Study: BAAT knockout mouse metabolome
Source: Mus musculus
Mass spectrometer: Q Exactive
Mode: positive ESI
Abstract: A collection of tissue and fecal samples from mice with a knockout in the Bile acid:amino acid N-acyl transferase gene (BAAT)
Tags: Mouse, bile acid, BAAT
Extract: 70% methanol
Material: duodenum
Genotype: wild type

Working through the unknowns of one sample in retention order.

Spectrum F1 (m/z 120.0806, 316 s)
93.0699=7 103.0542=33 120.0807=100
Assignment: The ion is C8H10N+. A better scan would help confirm this.
Fragment ions: 93.0699 C7H9+ (HCN lost); 103.0542 C8H7+ (NH3 lost); 120.0807 C8H10N+ (precursor)

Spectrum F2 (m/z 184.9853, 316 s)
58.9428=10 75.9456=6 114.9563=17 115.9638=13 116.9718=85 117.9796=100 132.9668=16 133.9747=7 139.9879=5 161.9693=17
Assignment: Reads as inorganic or metal-containing ion.

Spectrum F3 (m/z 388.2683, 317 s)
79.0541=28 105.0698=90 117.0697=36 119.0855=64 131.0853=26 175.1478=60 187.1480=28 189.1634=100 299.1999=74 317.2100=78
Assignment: Likely 6-keto-PGF1a, CCCCCC(O)C=CC1C(O)CC(O)C1CC(=O)CCCCC(=O)O or a close isomer (C20H34O6, [M+NH4]+). Class: Fatty Acyls.
Structure candidates for C20H34O6 [M+NH4]+, most likely first: 6-keto-PGF1a, CCCCCC(O)C=CC1C(O)CC(O)C1CC(=O)CCCCC(=O)O, p=0.50; CCCCCC(O)C=CC1C(O)CC2OC(C(O)CCCC(=O)O)CC21, p=0.10; CCCCCC(O)C=CC1C(O)CC(O)C1CC1OC1CCCC(=O)O, p=0.07; CCCCCC=CCC(O)C=CC1OC(C(O)CCCC(=O)O)CC1O, p=0.04; something else, p=0.29
Fragment ions: 79.0541 C6H7+; 105.0698 C8H9+; 117.0697 C9H9+; 119.0855 C9H11+; 131.0853 C10H11+; 175.1478 C13H19+; 187.1480 C14H19+; 189.1634 C14H21+ (C6H17NO6 lost); 299.1999 C20H27O2+ (H11NO4 lost); 317.2100 C20H29O3+ (H9NO3 lost)

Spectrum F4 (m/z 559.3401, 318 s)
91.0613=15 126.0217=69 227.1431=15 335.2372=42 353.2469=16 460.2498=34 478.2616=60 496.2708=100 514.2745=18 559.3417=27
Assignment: Best ion formula, uncertain: C28H51N2O7S+. This ion alone may not settle the call.
Fragment ions: 126.0217 C2H8NO3S+; 227.1431 C16H19O+; 353.2469 C16H37N2O4S+; 460.2498 C26H38NO4S+ (C2H13NO3 lost); 478.2616 C26H40NO5S+ (C2H11NO2 lost); 496.2708 C26H42NO6S+ (C2H9NO lost); 559.3417 C28H51N2O7S+ (precursor)

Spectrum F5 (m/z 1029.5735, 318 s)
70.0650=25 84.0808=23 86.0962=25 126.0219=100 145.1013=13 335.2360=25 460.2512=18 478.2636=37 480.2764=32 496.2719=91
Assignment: Small ions: 145.1013 C11H13+, 86.0962 C5H12N+, 84.0808 C5H10N+, 70.0650 C4H8N+. Commonly read as 86.0962 (leucine or isoleucine immonium), 84.0808 (lysine or pipecolate immonium), 70.0650 (proline immonium), though other structures fit. No confident formula. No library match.

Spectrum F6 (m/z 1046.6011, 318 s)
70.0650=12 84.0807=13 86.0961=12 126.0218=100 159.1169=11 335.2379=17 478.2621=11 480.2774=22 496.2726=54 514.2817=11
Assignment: Small ions: 159.1169 C12H15+, 86.0961 C5H12N+, 84.0807 C5H10N+, 70.0650 C4H8N+. No confident formula. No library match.

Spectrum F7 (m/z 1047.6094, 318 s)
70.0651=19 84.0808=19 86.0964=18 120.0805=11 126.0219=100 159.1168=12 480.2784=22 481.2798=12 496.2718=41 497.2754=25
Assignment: Small ions: 159.1168 C12H15+, 120.0805 C8H10N+, 86.0964 C5H12N+, 84.0808 C5H10N+, 70.0651 C4H8N+. Commonly read as 86.0964 (leucine or isoleucine immonium), 84.0808 (lysine or pipecolate immonium), 70.0651 (proline immonium), though other structures fit. No confident formula. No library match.

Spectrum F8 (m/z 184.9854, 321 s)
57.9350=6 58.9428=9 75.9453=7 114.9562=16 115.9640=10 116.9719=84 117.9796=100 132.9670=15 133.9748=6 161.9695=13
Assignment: Reads as inorganic or metal-containing ion.
